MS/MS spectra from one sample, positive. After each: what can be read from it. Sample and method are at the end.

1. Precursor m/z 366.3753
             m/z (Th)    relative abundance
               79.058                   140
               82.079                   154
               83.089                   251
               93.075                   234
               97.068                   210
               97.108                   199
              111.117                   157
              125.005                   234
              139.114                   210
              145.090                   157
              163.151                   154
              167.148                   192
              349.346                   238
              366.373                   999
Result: Losses from the precursor: NH3 to 349.346. Ion formula probably C24H48NO+. Much of the strong signal is not assigned to this ion. Retention 5.2 min.

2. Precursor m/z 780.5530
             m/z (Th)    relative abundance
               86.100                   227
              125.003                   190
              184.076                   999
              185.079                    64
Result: Likely formula C44H78NO8P ([M+H]+, ion C44H79NO8P+). Class: Glycerophospholipids. This scan alone may not settle the call. Estimated probability 0.91. Retention 5.1 min.

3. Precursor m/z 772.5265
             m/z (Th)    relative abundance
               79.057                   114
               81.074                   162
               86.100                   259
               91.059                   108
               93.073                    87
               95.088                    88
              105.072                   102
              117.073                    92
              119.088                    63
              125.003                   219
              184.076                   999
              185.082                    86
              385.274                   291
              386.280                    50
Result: Ion formula probably C45H75NO7P+. This ion alone may not settle the call. Estimated probability 0.55. Retention 5.5 min.

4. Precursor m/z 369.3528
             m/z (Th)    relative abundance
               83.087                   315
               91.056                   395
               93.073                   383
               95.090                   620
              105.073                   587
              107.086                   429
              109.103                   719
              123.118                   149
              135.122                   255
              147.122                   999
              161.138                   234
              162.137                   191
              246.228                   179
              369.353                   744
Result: Fragments: 109.103 C8H13+, 107.086 C8H11+. Ion formula probably C27H45+. Much of the strong signal is not assigned to this ion. Retention 5.5 min.

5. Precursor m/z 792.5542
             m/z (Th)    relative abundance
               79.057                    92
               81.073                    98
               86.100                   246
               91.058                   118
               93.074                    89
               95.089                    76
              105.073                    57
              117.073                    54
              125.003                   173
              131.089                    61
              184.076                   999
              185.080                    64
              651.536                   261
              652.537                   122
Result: Losses from the precursor: C2H8NO4P to 651.536. Ion formula C45H79NO8P+; adduct and structure open. Class: Glycerophospholipids. This scan alone may not settle the call. Estimated probability 0.98. Retention 6.1 min.

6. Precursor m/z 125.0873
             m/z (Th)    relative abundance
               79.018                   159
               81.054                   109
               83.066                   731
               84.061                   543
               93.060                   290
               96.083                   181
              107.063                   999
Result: Losses from the precursor: CH4O to 93.060. Fragments with one fitting formula: 96.083 C6H10N+. Retention 7.7 min.

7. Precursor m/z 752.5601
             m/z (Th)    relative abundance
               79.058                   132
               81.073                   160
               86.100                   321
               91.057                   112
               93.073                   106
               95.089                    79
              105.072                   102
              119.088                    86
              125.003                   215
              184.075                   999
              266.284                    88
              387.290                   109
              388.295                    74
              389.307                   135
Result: Ion formula probably C43H79NO7P+. Class: Glycerophospholipids. This scan alone may not settle the call. Estimated probability 0.88. Retention 6.8 min.

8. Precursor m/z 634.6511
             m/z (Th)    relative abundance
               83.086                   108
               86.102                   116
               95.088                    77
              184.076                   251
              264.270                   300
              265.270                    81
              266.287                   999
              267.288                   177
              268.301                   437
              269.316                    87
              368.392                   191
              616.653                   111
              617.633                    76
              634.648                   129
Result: Fragment formulas: 268.301 C18H38N+, 266.287 C18H36N+. A weak lead: Cer 42:0;O2, C42H85NO3, [M+H-H2O]+. Estimated probability 0.54. Retention 8.0 min.

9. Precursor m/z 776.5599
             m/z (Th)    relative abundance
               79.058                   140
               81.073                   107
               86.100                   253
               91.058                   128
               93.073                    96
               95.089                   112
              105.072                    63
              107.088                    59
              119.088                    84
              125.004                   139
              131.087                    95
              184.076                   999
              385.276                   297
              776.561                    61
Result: Ion formula C45H79NO7P+; adduct and structure open. Class: Glycerophospholipids. This scan alone may not settle the call. Estimated probability 0.96. Retention 6.4 min.

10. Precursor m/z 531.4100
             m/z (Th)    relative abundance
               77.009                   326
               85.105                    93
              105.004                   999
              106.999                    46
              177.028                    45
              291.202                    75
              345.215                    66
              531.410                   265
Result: Ion formula C30H59O5S+; adduct and structure open. This scan alone may not settle the call. Much of the strong signal is not assigned to this ion. Retention 5.6 min.

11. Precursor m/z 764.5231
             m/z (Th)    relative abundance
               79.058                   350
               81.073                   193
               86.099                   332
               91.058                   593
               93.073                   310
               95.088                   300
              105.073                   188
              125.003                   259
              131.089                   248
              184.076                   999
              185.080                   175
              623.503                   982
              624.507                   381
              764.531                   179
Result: Losses from the precursor: C2H8NO4P to 623.503. Ion formula C43H75NO8P+; adduct and structure open. This scan alone may not settle the call. Retention 5.5 min.

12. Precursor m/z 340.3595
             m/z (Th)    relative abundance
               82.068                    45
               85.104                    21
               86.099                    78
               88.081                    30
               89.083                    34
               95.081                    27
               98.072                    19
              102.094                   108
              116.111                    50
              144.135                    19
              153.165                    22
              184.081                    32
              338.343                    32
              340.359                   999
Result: Ion formula C22H46NO+; adduct and structure open. This scan alone may not settle the call. Retention 5.2 min.

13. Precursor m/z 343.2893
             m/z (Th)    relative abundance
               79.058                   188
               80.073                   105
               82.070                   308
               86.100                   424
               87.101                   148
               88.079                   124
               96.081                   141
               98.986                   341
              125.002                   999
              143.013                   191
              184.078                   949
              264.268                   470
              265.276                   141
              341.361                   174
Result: Fragments with one fitting formula: 96.081 C6H10N+. Retention 5.1 min.

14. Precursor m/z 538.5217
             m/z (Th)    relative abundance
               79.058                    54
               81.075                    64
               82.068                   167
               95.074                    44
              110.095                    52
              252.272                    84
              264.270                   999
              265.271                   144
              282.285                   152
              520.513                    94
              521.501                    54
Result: Fragments: 520.513 C34H66NO2+, 264.270 C18H34N+, 252.272 C17H34N+. Likely the lipid Cer 34:1;O2 (C34H67NO3, [M+H]+). Estimated probability 0.75. Retention 6.1 min.

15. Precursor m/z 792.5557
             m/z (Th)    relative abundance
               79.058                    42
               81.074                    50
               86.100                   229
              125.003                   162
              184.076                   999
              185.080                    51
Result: Ion formula probably C45H79NO8P+. This scan alone may not settle the call. Estimated probability 0.62. Retention 5.4 min.

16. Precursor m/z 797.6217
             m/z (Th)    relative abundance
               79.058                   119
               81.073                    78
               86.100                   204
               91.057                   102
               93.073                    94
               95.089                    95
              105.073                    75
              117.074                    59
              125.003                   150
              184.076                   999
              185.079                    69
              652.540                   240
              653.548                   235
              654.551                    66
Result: Ion formula probably C45H86N2O7P+. This ion alone may not settle the call. Estimated probability 0.83. Retention 6.4 min.

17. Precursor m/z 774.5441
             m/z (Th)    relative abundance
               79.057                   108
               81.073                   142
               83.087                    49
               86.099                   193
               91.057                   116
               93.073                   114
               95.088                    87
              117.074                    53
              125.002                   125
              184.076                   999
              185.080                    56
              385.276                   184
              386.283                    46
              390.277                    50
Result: Ion formula probably C45H77NO7P+. Class: Glycerophospholipids. This scan alone may not settle the call. Estimated probability 0.89. Retention 6.3 min.

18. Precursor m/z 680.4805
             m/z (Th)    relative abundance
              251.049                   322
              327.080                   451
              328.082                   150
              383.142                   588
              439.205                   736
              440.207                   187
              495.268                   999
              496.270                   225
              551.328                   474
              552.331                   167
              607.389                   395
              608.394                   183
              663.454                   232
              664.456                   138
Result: Losses from the precursor: NH3 to 663.454. Fragment formulas: 495.268 C30H40O4P+, 439.205 C26H32O4P+, 383.142 C22H24O4P+. Likely Tris(2,4-di-tert-butylphenyl)phosphate, CC(C)(C)c1ccc(OP(=O)(Oc2ccc(C(C)(C)C)cc2C(C)(C)C)Oc2ccc(C(C)(C)C)cc2C(C)(C)C)c(C(C)(C)C)c1 (C42H63O4P, [M+NH4]+). Class: Organic phosphoric acids and derivatives. Estimated probability 0.83. Retention 7.1 min.
Ranked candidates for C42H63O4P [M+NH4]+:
Tris(2,4-di-tert-butylphenyl)phosphate, CC(C)(C)c1ccc(OP(=O)(Oc2ccc(C(C)(C)C)cc2C(C)(C)C)Oc2ccc(C(C)(C)C)cc2C(C)(C)C)c(C(C)(C)C)c1: 83%
none of these: 17%

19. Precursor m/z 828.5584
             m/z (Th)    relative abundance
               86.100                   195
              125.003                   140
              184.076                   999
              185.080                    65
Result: Likely the lipid PC 40:9 (C48H78NO8P, [M+H]+). Estimated probability 0.87. Retention 5.0 min.

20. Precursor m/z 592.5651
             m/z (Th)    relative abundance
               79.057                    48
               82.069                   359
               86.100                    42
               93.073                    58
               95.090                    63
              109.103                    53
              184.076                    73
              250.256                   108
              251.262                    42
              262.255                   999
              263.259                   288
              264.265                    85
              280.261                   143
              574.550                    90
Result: Assigned ions: 280.261 C18H34NO+, 262.255 C18H32N+. A weak lead: Cer 38:2;O2, C38H73NO3, [M+H]+. Estimated probability 0.59. Retention 6.5 min.

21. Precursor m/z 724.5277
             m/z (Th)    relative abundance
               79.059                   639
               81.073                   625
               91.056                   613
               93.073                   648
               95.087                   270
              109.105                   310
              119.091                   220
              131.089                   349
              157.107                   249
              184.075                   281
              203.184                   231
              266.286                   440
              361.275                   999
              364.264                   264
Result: Ion formula C41H75NO7P+; adduct and structure open. Retention 6.0 min.

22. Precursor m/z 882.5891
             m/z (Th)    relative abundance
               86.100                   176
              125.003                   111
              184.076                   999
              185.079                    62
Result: Ion formula probably C52H83NO8P+. What was isolated is the M+2 isotope of that ion. Estimated probability 0.66. Retention 5.4 min.

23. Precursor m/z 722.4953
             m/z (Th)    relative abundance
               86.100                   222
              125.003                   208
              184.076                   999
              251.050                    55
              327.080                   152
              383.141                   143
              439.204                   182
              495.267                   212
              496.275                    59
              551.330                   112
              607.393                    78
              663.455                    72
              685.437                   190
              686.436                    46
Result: Assigned ions: 663.455 C35H68O9P+, 607.393 C31H60O9P+, 551.330 C27H52O9P+, 495.267 C23H44O9P+. Likely the lipid PC 29:1;O2 (C37H72NO10P, [M+H]+). Estimated probability 0.85. Retention 7.1 min.

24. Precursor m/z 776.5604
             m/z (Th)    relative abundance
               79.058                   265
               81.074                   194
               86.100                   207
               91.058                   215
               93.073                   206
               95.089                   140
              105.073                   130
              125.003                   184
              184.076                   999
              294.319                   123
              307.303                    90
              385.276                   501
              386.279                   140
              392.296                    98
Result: Ion formula C45H79NO7P+; adduct and structure open. Class: Glycerophospholipids. This scan alone may not settle the call. Estimated probability 0.94. Retention 7.0 min.

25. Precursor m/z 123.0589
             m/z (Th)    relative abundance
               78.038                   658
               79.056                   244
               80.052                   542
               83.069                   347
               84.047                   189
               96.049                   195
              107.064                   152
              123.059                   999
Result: Losses from the precursor: HNCO to 80.052, CH3NO to 78.038. Retention 7.6 min.

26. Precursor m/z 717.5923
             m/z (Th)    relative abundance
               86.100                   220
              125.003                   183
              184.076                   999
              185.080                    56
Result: A weak lead: SM 35:1;O2, C40H82N2O6P, [M]+. Estimated probability 0.54. Retention 5.4 min.

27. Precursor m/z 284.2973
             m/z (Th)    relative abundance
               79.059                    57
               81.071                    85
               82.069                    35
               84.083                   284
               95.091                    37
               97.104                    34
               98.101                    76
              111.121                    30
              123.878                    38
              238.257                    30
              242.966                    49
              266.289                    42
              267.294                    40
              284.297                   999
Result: Losses from the precursor: C2H6O to 238.257. Ion formula C18H38NO+; adduct and structure open. This scan alone may not settle the call. Retention 4.9 min.

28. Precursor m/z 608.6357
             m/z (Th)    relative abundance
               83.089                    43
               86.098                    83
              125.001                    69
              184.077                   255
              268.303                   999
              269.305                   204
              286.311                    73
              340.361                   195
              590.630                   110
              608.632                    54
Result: Likely formula C40H81NO2 ([M+H]+, ion C40H82NO2+). Estimated probability 0.73. Retention 7.9 min.
Ranked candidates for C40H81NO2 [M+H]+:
N-[(2S,3R)-3-hydroxyoctadecan-2-yl]docosanamide, CCCCCCCCCCCCCCCCCCCCCC(=O)NC(C)C(O)CCCCCCCCCCCCCCC: 15%
none of these: 85%

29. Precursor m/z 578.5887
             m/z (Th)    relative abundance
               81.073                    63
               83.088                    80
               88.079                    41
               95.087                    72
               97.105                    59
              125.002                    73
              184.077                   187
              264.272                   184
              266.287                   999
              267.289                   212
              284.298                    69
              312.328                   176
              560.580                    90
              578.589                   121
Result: Ion formula C38H76NO2+; adduct and structure open. Estimated probability 0.97. Retention 7.0 min.

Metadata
Organism: Mus musculus
MS platform: maXis
Run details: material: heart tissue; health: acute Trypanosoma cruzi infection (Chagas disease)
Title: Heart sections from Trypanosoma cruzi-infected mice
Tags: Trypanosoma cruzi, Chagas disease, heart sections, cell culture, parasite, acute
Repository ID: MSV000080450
